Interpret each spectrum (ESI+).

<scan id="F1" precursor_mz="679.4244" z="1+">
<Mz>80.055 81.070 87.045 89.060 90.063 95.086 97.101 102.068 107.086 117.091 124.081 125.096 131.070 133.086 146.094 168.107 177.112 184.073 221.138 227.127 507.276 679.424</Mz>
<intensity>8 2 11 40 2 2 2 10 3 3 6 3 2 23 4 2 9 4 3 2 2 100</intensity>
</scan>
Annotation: Tentatively CCCCCCCCCC(=O)OCCOCCOCCOCCOCCOCCOCCOCCOCCOCCOCCO (C32H64O13, [M+Na]+). This ion alone may not settle the call. (p = 0.50). RT = 305 s.
Peaks:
- 81.070: C6H9+
- 87.045: C4H7O2+
- 89.060: C4H9O2+
- 95.086: C7H11+
- 97.101: C7H13+
- 107.086: C8H11+
- 117.091: C6H13O2+
- 125.096: C8H13O+
- 131.070: C6H11O3+
- 177.112: C8H17O4+
- 184.073: C9H12O4+•
- 221.138: C10H21O5+
- 507.276: C22H44NaO11+
- 679.424: C32H64NaO13+ precursor

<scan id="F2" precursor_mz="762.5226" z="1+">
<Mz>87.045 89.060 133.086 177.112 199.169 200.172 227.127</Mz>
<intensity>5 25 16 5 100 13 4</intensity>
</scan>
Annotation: [M+NH4]+ of C36H72O15, probably CCCCCCCCCC(=O)OCCOCCOCCOCCOCCOCCOCCOCCOCCOCCOCCOCCOCCO. (p = 0.71). RT = 304 s.
Possible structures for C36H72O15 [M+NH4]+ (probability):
- CCCCCCCCCC(=O)OCCOCCOCCOCCOCCOCCOCCOCCOCCOCCOCCOCCOCCO 71%
- other 29%
Peaks:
- 87.045: C4H7O2+
- 89.060: C4H9O2+
- 177.112: C8H17O4+
- 199.169: C12H23O2+
- 227.127: C12H19O4+

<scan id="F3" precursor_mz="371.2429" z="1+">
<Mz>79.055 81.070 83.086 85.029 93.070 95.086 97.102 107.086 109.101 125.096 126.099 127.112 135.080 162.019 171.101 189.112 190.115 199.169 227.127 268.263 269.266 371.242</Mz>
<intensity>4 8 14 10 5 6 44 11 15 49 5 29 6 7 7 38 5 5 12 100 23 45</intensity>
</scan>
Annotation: C20H35O6+; most likely C20H34O6 as [M+H]+. No structure assigned. (p = 0.81). RT = 305 s.
Peaks:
- 79.055: C6H7+
- 81.070: C6H9+
- 83.086: C6H11+
- 85.029: C4H5O2+
- 93.070: C7H9+
- 95.086: C7H11+
- 97.102: C7H13+
- 107.086: C8H11+
- 109.101: C8H13+
- 125.096: C8H13O+
- 127.112: C8H15O+
- 135.080: C9H11O+
- 171.101: C9H15O3+
- 189.112: C9H17O4+
- 199.169: C12H23O2+
- 227.127: C12H19O4+
- 371.242: C20H35O6+ precursor

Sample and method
Listed for the study as a whole: Homo sapiens, environmental samples
Mass spectrometer: Orbitrap (Q-Exactive)
Study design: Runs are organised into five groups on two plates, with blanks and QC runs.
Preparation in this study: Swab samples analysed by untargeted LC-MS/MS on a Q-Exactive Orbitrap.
Sample metadata: material: swab
